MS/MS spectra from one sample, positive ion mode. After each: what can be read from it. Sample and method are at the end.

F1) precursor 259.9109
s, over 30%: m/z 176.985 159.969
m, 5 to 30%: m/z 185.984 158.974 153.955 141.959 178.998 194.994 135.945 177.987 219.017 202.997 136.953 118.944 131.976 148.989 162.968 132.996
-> Likely inorganic or metal-containing ion. Estimated probability 0.80. RT = 17.2 min

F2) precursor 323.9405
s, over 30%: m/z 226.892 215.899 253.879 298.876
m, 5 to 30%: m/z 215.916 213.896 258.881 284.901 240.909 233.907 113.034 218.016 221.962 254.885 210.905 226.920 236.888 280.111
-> No annotation. RT = 17.3 min

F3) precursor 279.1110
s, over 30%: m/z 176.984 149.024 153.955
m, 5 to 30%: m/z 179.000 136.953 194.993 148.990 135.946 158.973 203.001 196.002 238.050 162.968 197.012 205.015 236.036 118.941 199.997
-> Likely metal adduct ion. Estimated probability 0.54. RT = 17.4 min

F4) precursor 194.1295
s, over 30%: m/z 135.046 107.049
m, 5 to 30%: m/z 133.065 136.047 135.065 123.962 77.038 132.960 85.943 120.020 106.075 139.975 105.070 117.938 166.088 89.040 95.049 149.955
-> Ion formula probably C10H16N3O+. The call may need more than this one scan. Much of the strong signal is not assigned to this ion. RT = 17.4 min

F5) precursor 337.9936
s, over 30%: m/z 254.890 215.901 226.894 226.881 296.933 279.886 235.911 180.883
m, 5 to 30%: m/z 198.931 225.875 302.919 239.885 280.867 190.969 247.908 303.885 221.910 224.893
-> Not annotated. RT = 17.6 min

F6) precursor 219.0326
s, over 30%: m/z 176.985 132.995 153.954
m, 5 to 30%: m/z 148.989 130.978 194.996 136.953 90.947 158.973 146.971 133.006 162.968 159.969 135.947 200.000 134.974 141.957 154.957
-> Likely inorganic or metal-containing ion. Estimated probability 0.80. RT = 17.7 min

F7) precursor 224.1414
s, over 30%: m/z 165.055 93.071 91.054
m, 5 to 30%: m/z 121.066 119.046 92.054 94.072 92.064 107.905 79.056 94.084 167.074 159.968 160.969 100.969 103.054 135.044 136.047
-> Candidate ion formulas, none certain: C11H18N3O2+, score 0.14. Fragments with one fitting formula: 93.071 C7H9+. RT = 18.0 min

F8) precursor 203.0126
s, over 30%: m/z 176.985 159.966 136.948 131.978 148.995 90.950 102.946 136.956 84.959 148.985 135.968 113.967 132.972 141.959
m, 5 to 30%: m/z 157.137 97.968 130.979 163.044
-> No annotation. RT = 18.1 min

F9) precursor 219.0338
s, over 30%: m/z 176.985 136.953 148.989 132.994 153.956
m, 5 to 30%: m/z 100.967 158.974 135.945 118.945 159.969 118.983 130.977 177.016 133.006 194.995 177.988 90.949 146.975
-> Likely inorganic or metal-containing ion. Estimated probability 0.80. RT = 18.3 min

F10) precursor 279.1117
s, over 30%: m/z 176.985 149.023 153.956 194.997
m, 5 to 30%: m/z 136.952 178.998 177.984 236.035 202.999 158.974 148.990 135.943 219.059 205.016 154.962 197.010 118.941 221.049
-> Likely metal adduct ion. Estimated probability 0.54. RT = 18.4 min

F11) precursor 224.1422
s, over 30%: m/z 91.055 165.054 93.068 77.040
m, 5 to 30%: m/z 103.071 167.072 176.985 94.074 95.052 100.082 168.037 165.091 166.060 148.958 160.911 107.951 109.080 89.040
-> Candidate ion formulas, none certain: C11H18N3O2+, score 0.14. RT = 18.7 min

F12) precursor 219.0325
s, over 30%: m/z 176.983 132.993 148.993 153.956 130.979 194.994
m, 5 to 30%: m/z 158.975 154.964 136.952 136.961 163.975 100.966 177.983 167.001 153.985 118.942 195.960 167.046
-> Likely inorganic or metal-containing ion. Estimated probability 0.80. RT = 19.0 min

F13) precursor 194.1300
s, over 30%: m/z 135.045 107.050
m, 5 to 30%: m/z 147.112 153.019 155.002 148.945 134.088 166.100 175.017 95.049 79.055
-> Candidate ion formulas, none certain: C10H16N3O+, score 0.18. Fragments with one fitting formula: 79.055 C6H7+. RT = 20.0 min

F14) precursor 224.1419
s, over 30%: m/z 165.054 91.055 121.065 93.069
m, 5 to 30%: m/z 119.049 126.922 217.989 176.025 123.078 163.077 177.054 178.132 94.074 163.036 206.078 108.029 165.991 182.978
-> Candidate ion formulas, none certain: C11H18N3O2+, score 0.17. RT = 20.1 min
